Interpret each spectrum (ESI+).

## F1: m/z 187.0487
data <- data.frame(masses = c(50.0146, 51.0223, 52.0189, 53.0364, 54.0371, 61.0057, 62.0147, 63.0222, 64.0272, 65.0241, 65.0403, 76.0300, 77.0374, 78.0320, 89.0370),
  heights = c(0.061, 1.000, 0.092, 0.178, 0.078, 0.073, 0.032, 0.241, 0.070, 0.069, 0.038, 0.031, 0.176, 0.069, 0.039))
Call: Candidate ion formulas, none certain: C10H7N2O2+ 0.63. Assuming C10H7N2O2+: fragments: 78.0320 C5H4N+, 77.0374 C6H5+, 63.0222 C5H3+, 52.0189 C3H2N+, 51.0223 C4H3+. Retention time: 1.7 min.

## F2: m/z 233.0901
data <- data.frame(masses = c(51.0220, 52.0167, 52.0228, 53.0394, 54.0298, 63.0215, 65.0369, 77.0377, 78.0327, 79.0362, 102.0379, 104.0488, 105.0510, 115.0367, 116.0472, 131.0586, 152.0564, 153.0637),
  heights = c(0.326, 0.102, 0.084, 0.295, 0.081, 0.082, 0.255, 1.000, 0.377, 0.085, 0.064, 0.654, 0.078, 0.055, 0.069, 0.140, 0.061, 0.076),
  annotation = c("C4H3+", "C3H2N+", NA, "C4H5+", NA, "C5H3+", "C5H5+", "C6H5+", "C5H4N+", NA, NA, "C7H6N+", NA, NA, NA, "C8H7N2+", NA, NA))
Call: Ion formula probably C12H13N2O3+. Estimated probability 0.68. Retention time: 1.7 min.

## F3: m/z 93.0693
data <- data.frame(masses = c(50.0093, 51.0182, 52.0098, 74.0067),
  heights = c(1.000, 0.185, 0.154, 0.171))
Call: Ion formula probably C7H9+. A better scan would help confirm this. Much of the strong signal is not assigned to this ion. Retention time: 1.5 min.

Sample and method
Species: Antarctic bacteria
Instrument: Agilent QTOF
Title: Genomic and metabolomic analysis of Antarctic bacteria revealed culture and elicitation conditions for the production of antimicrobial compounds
